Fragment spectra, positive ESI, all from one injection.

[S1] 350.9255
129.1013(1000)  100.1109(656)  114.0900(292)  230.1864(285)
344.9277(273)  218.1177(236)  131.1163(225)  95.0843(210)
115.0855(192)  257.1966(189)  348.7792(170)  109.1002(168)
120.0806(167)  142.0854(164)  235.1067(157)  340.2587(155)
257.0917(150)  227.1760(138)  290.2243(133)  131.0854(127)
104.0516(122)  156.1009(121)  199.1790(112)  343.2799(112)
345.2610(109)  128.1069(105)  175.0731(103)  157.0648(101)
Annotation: By mass alone: 115.0855 C5H11N2O+, 100.1109 C6H14N+. Formula: undetermined. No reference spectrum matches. RT 6.2 min.

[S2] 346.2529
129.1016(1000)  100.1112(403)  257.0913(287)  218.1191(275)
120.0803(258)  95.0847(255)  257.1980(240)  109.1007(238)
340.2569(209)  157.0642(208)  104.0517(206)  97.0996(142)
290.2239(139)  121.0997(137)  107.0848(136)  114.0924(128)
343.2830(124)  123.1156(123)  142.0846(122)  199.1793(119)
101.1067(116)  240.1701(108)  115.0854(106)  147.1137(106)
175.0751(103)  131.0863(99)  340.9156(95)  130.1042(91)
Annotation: By mass alone: 115.0854 C5H11N2O+, 114.0924 C6H12NO+, 101.1067 C5H13N2+, 100.1112 C6H14N+, 97.0996 C7H13+. Formula: undetermined. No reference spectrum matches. RT 6.2 min.

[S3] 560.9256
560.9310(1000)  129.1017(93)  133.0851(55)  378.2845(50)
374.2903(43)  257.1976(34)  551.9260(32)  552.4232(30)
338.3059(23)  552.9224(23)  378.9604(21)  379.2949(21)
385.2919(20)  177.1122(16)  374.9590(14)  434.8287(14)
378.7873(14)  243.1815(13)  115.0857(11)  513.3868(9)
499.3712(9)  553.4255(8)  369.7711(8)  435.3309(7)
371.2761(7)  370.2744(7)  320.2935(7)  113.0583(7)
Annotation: By mass alone: 115.0857 C5H11N2O+. Formula: undetermined. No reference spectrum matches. RT 6.3 min.

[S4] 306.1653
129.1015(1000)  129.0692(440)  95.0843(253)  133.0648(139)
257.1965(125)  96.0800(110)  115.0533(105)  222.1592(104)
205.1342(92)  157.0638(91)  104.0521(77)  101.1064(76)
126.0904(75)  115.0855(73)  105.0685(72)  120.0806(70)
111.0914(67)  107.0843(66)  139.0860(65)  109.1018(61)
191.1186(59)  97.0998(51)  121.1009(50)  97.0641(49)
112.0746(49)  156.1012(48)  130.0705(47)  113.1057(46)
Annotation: By mass alone: 115.0855 C5H11N2O+, 109.1018 C8H13+, 101.1064 C5H13N2+, 97.0998 C7H13+. Formula: undetermined. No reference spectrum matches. RT 6.3 min.

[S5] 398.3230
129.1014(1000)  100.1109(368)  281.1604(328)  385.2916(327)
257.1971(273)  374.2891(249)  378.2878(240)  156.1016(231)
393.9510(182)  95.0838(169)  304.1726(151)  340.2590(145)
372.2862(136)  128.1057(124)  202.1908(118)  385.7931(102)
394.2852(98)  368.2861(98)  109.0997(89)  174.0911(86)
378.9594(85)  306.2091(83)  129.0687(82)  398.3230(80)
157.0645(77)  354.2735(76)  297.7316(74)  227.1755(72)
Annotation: By mass alone: 100.1109 C6H14N+. Formula: undetermined. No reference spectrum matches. RT 6.4 min.

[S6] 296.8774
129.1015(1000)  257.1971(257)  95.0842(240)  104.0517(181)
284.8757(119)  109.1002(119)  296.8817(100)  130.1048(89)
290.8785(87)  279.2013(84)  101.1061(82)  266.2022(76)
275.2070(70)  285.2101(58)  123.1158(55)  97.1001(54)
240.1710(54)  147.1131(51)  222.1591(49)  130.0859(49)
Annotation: Formula: undetermined. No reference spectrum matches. RT 6.4 min.

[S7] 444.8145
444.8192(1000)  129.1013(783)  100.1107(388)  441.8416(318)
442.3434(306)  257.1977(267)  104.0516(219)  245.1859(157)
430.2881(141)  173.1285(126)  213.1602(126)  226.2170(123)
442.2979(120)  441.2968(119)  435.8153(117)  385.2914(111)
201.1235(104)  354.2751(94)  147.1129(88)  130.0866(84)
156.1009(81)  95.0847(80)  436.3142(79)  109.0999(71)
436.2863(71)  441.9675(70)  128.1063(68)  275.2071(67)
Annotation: By mass alone: 100.1107 C6H14N+. Formula: undetermined. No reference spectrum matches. RT 6.5 min.

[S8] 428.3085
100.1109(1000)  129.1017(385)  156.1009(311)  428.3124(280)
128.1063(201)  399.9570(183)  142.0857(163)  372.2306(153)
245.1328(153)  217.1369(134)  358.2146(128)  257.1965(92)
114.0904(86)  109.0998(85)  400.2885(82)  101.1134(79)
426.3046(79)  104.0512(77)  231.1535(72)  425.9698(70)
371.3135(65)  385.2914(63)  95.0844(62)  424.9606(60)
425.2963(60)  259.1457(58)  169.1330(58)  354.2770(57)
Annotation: By mass alone: 100.1109 C6H14N+. Ranked ion formulas (unconfirmed): C22H42N3O5+ (score 0.37, explains 62%). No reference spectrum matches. RT 6.5 min.

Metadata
Sample origin: Photorhabdus or Xenorhabdus
Mass spectrometer: impact
Preparation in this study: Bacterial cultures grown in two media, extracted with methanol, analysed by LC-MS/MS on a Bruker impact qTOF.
Method: Bruker impact qTOF LC-MS/MS
Material: bacterial culture extract
Extract: methanol
Dataset: PhotoXeno Thai screen
Keywords: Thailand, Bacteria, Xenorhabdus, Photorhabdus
